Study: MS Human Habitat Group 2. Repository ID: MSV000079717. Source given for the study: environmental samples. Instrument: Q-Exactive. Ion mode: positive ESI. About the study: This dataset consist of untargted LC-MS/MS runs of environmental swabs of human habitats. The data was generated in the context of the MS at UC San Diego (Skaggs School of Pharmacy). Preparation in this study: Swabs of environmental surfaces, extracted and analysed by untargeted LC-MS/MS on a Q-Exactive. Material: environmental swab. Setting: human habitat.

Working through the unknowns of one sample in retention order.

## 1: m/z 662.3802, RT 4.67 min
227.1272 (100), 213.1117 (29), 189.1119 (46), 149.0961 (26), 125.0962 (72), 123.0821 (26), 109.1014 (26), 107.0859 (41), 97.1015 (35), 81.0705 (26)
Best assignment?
Small ions: 149.0961 C10H13O+, 109.1014 C8H13+, 107.0859 C8H11+, 97.1015 C7H13+, 81.0705 C6H9+. Candidate ion formulas, none certain: C38H52N3O7+ (score 0.11, explains 87%). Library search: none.

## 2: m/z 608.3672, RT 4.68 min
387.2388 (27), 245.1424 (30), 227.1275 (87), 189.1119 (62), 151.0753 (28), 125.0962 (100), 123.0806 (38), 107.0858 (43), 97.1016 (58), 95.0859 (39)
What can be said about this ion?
Small ions: 107.0858 C8H11+, 97.1016 C7H13+, 95.0859 C7H11+. No formula scored well. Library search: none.

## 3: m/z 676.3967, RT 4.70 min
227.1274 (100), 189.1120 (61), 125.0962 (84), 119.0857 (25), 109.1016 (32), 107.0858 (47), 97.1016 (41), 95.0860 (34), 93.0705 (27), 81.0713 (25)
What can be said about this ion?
Small ions: 119.0857 C9H11+, 109.1016 C8H13+, 107.0858 C8H11+, 97.1016 C7H13+, 95.0860 C7H11+, 93.0705 C7H9+. No formula scored well. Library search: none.

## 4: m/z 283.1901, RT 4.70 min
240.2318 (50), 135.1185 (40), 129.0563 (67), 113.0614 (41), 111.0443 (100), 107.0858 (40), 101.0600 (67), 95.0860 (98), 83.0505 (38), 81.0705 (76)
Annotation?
Likely formula C16H26O4 ([M+H]+, ion C16H27O4+).
Annotated peaks: 81.0705 C6H9+; 95.0860 C7H11+; 101.0600 C5H9O2+; 107.0858 C8H11+; 111.0443 C6H7O2+
Possible structures for C16H26O4 [M+H]+ (probability): 0.10 CCCCCC=CC=CCOC(=O)CCCCC(=O)O (in silico); 0.06 6-(3,7-dimethylocta-2,6-dienoxy)-6-oxohexanoic acid, CC(C)=CCCC(C)=CCOC(=O)CCCCC(=O)O; 0.84 something else

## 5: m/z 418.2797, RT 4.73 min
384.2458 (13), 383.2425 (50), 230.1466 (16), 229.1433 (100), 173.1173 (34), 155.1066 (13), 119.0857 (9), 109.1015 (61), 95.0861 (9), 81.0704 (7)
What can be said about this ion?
Tentative composition C21H40NO7+.
Annotated peaks: 81.0704 C6H9+; 95.0861 C7H11+; 109.1015 C8H13+; 119.0857 C9H11+; 155.1066 C9H15O2+; 173.1173 C9H17O3+; 229.1433 C12H21O4+; 383.2425 C21H35O6+ (loss of H2O + NH3)

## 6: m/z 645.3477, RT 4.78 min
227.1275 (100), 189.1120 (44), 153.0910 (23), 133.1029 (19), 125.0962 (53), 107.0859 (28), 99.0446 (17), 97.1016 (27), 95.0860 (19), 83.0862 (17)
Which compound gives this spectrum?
Tentative composition C32H53O13+. This ion alone may not settle the call.
Annotated peaks: 83.0862 C6H11+; 95.0860 C7H11+; 97.1016 C7H13+; 99.0446 C5H7O2+; 107.0859 C8H11+; 153.0910 C9H13O2+; 189.1120 C9H17O4+; 227.1275 C12H19O4+

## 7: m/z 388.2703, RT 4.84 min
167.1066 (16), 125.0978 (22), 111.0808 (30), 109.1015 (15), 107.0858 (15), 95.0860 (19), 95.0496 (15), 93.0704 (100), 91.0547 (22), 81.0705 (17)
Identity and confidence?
Likely formula C20H34O6 ([M+NH4]+, ion C20H38NO6+).
Annotated peaks: 81.0705 C6H9+; 91.0547 C7H7+; 93.0704 C7H9+; 95.0496 C6H7O+; 95.0860 C7H11+; 107.0858 C8H11+; 109.1015 C8H13+; 111.0808 C7H11O+; 167.1066 C10H15O2+

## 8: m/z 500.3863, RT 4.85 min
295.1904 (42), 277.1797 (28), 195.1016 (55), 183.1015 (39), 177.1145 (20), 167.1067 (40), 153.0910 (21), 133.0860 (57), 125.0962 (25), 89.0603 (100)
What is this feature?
Small ions: 133.0860 C6H13O3+, 89.0603 C4H9O2+. Often a marker: 133.0860 (polyethylene glycol unit), 89.0603 (polyethylene glycol unit); isomers are possible. No formula scored well. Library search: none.

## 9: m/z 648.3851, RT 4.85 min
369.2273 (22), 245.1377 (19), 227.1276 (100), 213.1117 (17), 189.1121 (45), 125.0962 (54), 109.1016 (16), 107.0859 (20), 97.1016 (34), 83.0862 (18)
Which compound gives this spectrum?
Small ions: 109.1016 C8H13+, 107.0859 C8H11+, 97.1016 C7H13+, 83.0862 C6H11+. Candidate ion formulas, none certain: C34H54N3O9+ (score 0.42, explains 96%). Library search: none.

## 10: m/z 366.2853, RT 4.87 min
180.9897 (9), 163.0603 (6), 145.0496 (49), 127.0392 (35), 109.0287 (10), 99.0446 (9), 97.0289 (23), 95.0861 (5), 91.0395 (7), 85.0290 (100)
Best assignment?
Tentatively Lauryl glucoside, CCCCCCCCCCCCOC1OC(CO)C(O)C(O)C1O or a related isomer (C18H36O6, [M+NH4]+).
Annotated peaks: 85.0290 C4H5O2+; 91.0395 C3H7O3+; 95.0861 C7H11+; 97.0289 C5H5O2+; 99.0446 C5H7O2+; 109.0287 C6H5O2+; 127.0392 C6H7O3+; 145.0496 C6H9O4+; 163.0603 C6H11O5+
Possible structures for C18H36O6 [M+NH4]+ (probability): 0.34 Lauryl glucoside, CCCCCCCCCCCCOC1OC(CO)C(O)C(O)C1O; 0.04 2-dodecan-2-yloxy-6-(hydroxymethyl)oxane-3,4,5-triol, CCCCCCCCCCC(C)OC1OC(CO)C(O)C(O)C1O; 0.62 something else

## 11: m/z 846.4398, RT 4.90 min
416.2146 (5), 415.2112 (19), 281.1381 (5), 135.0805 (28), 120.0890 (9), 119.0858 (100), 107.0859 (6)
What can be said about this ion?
Small ions: 119.0858 C9H11+, 107.0859 C8H11+. No formula scored well. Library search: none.

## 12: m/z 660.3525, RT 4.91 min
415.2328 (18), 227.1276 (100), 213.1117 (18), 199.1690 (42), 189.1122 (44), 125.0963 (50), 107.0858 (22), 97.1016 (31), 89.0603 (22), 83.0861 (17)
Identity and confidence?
Candidate ion formulas, none certain: C39H50NO8+ (score 0.54, explains 96%). The first would be C39H49NO8 as [M+H]+. Under C39H50NO8+: fragment formulas: 415.2328 C21H35O8+, 227.1276 C12H19O4+, 213.1117 C11H17O4+, 199.1690 C12H23O2+, 189.1122 C9H17O4+, 107.0858 C8H11+, 97.1016 C7H13+, 83.0861 C6H11+. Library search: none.

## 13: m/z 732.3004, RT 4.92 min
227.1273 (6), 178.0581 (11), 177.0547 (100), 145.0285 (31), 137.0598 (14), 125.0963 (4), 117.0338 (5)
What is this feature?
Tentatively COc1cc(C=CC(=O)OCC(Cc2ccc(O)c(OC)c2)C(COC(=O)C=Cc2ccc(O)c(OC)c2)Cc2ccc(O)c(OC)c2)ccc1O (C40H42O12, [M+NH4]+). Class: Dibenzylbutane lignans.
Annotated peaks: 117.0338 C8H5O+; 137.0598 C8H9O2+; 145.0285 C9H5O2+; 177.0547 C10H9O3+; 227.1273 C12H19O4+
Possible structures for C40H42O12 [M+NH4]+ (probability): 0.62 COc1cc(C=CC(=O)OCC(Cc2ccc(O)c(OC)c2)C(COC(=O)C=Cc2ccc(O)c(OC)c2)Cc2ccc(O)c(OC)c2)ccc1O; 0.07 COc1ccc(C=CC(=O)OCC(Cc2ccc(O)c(OC)c2)C(COC(=O)C=Cc2ccc(O)c(OC)c2)Cc2ccc(O)c(OC)c2)cc1O; 0.31 something else

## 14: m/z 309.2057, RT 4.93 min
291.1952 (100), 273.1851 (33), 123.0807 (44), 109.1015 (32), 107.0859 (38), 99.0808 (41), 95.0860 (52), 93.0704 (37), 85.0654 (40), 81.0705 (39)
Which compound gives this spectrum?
A weak lead: FA 18:4;O2, C18H28O4, [M+H]+.
Annotated peaks: 81.0705 C6H9+; 85.0654 C5H9O+; 93.0704 C7H9+; 95.0860 C7H11+; 99.0808 C6H11O+; 107.0859 C8H11+; 109.1015 C8H13+; 273.1851 C18H25O2+ (loss of 2 H2O); 291.1952 C18H27O3+ (loss of H2O)

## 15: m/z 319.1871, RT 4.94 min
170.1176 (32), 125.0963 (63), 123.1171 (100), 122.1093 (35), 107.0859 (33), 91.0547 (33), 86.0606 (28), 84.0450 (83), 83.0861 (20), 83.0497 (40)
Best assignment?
Small ions: 170.1176 C9H16NO2+, 123.1171 C9H15+, 107.0859 C8H11+, 91.0547 C7H7+, 86.0606 C4H8NO+, 84.0450 C4H6NO+, 83.0861 C6H11+, 83.0497 C5H7O+. Often a marker: 91.0547 (benzyl or tropylium), 84.0450 (glutamate or glutamine fragment); isomers are possible. No formula scored well. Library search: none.

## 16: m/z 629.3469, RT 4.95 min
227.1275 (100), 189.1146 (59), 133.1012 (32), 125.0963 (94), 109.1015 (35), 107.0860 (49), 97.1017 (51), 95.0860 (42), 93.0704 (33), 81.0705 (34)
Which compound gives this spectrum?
Small ions: 133.1012 C10H13+, 109.1015 C8H13+, 107.0860 C8H11+, 97.1017 C7H13+, 95.0860 C7H11+, 93.0704 C7H9+, 81.0705 C6H9+. No formula scored well. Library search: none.

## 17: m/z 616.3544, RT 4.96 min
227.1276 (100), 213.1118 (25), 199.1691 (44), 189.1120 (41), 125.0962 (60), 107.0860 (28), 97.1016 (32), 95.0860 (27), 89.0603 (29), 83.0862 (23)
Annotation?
Small ions: 107.0860 C8H11+, 97.1016 C7H13+, 95.0860 C7H11+, 89.0603 C4H9O2+, 83.0862 C6H11+. Often a marker: 89.0603 (polyethylene glycol unit); isomers are possible. Candidate ion formulas, none certain: C27H54NO14+ (score 0.45, explains 96%). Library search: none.

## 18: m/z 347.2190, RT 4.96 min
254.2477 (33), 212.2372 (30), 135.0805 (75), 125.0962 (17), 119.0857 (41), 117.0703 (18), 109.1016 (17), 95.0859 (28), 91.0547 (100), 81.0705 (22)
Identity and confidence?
Tentative composition C19H32NaO4+.
Annotated peaks: 81.0705 C6H9+; 91.0547 C7H7+; 95.0859 C7H11+; 109.1016 C8H13+; 117.0703 C9H9+; 119.0857 C9H11+

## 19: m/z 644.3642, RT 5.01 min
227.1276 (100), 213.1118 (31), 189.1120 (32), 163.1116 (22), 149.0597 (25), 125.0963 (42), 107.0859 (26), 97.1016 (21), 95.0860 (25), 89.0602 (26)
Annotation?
Tentative composition C30H55NNaO12+. This ion alone may not settle the call.
Annotated peaks: 89.0602 C4H9O2+; 95.0860 C7H11+; 97.1016 C7H13+; 107.0859 C8H11+; 149.0597 C9H9O2+; 163.1116 C11H15O+; 189.1120 C9H17O4+; 213.1118 C11H17O4+; 227.1276 C12H19O4+

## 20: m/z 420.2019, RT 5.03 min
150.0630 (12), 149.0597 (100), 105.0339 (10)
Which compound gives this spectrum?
Tentatively 2-[2-[2-(2-benzoyloxyethoxy)ethoxy]ethoxy]ethyl benzoate, O=C(OCCOCCOCCOCCOC(=O)c1ccccc1)c1ccccc1 (C22H26O7, [M+NH4]+). Class: Benzene and substituted derivatives.
Annotated peaks: 105.0339 C7H5O+; 149.0597 C9H9O2+
Possible structures for C22H26O7 [M+NH4]+ (probability): 0.64 2-[2-[2-(2-benzoyloxyethoxy)ethoxy]ethoxy]ethyl benzoate, O=C(OCCOCCOCCOCCOC(=O)c1ccccc1)c1ccccc1; 0.36 something else

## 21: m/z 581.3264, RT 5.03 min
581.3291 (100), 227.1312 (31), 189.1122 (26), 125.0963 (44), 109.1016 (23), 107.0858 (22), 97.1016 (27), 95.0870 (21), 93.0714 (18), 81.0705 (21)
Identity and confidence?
Small ions: 109.1016 C8H13+, 107.0858 C8H11+, 97.1016 C7H13+, 81.0705 C6H9+. No formula scored well. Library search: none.

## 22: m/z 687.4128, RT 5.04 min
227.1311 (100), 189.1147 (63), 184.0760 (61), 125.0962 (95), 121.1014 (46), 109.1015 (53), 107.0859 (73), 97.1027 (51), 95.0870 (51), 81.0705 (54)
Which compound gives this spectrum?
Small ions: 121.1014 C9H13+, 109.1015 C8H13+, 107.0859 C8H11+, 81.0705 C6H9+. No formula scored well. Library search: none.

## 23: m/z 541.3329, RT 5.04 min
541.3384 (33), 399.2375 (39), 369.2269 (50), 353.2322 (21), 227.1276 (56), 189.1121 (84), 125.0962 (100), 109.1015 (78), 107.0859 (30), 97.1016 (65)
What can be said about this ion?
Candidate ion formulas, none certain: C24H49N2O11+ (score 0.76, explains 90%). Under C24H49N2O11+: main product ions: 399.2375 C21H35O7+, 227.1276 C12H19O4+, 189.1121 C9H17O4+, 109.1015 C8H13+, 107.0859 C8H11+, 97.1016 C7H13+. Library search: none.

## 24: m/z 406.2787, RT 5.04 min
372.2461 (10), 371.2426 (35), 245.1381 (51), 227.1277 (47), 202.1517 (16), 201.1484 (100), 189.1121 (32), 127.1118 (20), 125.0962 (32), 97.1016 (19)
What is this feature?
Tentative composition C20H40NO7+.
Annotated peaks: 97.1016 C7H13+; 127.1118 C8H15O+; 189.1121 C9H17O4+; 201.1484 C11H21O3+; 245.1381 C12H21O5+; 371.2426 C20H35O6+ (loss of H2O + NH3)

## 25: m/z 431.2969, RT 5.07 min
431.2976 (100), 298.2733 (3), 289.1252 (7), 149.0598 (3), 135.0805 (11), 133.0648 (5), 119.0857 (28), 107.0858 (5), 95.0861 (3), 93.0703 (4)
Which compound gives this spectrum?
Small ions: 119.0857 C9H11+, 107.0858 C8H11+, 95.0861 C7H11+, 93.0703 C7H9+. No formula scored well. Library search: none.

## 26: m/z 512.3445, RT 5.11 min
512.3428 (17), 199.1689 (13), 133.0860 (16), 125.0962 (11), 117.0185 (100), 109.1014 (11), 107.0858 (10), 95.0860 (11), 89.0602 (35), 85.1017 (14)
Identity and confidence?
Tentative composition C24H50NO10+.
Annotated peaks: 85.1017 C6H13+; 89.0602 C4H9O2+; 95.0860 C7H11+; 107.0858 C8H11+; 109.1014 C8H13+; 117.0185 C4H5O4+; 133.0860 C6H13O3+; 199.1689 C12H23O2+; 512.3428 C24H50NO10+ (precursor)
Possible structures for C24H46O10 [M+NH4]+ (probability): 0.15 CCCCCCCCCCOCCOCCOCCOCCOCCOCCOC(=O)C(=O)O (in silico); 0.85 something else

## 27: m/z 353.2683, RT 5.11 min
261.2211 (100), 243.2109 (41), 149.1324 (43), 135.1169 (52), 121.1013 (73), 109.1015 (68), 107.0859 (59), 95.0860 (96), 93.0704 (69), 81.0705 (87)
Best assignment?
A weak lead: MG 18:3, C21H36O4, [M+H]+.
Annotated peaks: 81.0705 C6H9+; 93.0704 C7H9+; 95.0860 C7H11+; 107.0859 C8H11+; 109.1015 C8H13+; 121.1013 C9H13+; 135.1169 C10H15+; 149.1324 C11H17+; 243.2109 C18H27+; 261.2211 C18H29O+ (loss of C3H8O3)

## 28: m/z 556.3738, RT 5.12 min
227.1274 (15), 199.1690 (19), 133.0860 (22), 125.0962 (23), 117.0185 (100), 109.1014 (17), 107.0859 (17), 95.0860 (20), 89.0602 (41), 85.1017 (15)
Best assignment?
Small ions: 133.0860 C6H13O3+, 117.0185 C4H5O4+, 109.1014 C8H13+, 107.0859 C8H11+, 95.0860 C7H11+, 89.0602 C4H9O2+, 85.1017 C6H13+. Often a marker: 133.0860 (polyethylene glycol unit), 89.0602 (polyethylene glycol unit); isomers are possible. No formula scored well. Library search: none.

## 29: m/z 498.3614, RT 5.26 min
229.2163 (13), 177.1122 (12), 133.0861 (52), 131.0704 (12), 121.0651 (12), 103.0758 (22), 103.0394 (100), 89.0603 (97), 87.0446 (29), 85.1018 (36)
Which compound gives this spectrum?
Tentatively CCCCCCCCCCOCCOCCOCCOCCOCCOCCOCC(=O)O or a related isomer (C24H48O9, [M+NH4]+).
Annotated peaks: 85.1018 C6H13+; 87.0446 C4H7O2+; 89.0603 C4H9O2+; 103.0394 C4H7O3+; 103.0758 C5H11O2+; 121.0651 C8H9O+; 131.0704 C6H11O3+; 133.0861 C6H13O3+; 177.1122 C8H17O4+; 229.2163 C14H29O2+
Possible structures for C24H48O9 [M+NH4]+ (probability): 0.62 CCCCCCCCCCOCCOCCOCCOCCOCCOCCOCC(=O)O; 0.38 something else

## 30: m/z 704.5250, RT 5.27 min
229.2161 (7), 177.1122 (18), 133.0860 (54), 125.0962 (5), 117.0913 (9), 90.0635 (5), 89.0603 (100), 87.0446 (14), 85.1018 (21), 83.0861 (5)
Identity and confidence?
Small ions: 133.0860 C6H13O3+, 117.0913 C6H13O2+, 89.0603 C4H9O2+, 87.0446 C4H7O2+, 85.1018 C6H13+, 83.0861 C6H11+. Often a marker: 133.0860 (polyethylene glycol unit), 89.0603 (polyethylene glycol unit); isomers are possible. No formula scored well. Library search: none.

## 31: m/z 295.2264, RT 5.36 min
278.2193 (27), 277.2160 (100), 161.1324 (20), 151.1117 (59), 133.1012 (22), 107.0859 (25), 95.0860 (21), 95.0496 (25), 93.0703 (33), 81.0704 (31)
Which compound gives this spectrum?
A weak lead: FA 18:3;O, C18H30O3, [M+H]+.
Annotated peaks: 81.0704 C6H9+; 93.0703 C7H9+; 95.0496 C6H7O+; 95.0860 C7H11+; 107.0859 C8H11+; 133.1012 C10H13+; 151.1117 C10H15O+; 161.1324 C12H17+; 277.2160 C18H29O2+ (loss of H2O)

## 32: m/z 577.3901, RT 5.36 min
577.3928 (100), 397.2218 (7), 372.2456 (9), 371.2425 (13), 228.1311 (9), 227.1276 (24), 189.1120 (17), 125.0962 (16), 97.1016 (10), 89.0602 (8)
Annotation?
Tentative composition C28H58NaO10+. This ion alone may not settle the call.
Annotated peaks: 89.0602 C4H9O2+; 97.1016 C7H13+; 189.1120 C9H17O4+; 227.1276 C12H19O4+; 577.3928 C28H58NaO10+ (precursor)

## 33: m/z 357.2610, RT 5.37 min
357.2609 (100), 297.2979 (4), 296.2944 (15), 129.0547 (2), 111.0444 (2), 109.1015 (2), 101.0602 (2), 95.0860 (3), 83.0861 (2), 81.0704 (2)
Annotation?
Tentative composition C18H38NaO5+.

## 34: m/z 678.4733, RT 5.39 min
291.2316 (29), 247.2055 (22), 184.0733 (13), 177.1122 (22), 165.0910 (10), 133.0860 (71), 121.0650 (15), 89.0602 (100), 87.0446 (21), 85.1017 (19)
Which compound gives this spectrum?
Small ions: 133.0860 C6H13O3+, 121.0650 C8H9O+, 89.0602 C4H9O2+, 87.0446 C4H7O2+, 85.1017 C6H13+. Often a marker: 133.0860 (polyethylene glycol unit), 89.0602 (polyethylene glycol unit); isomers are possible. No formula scored well. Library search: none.
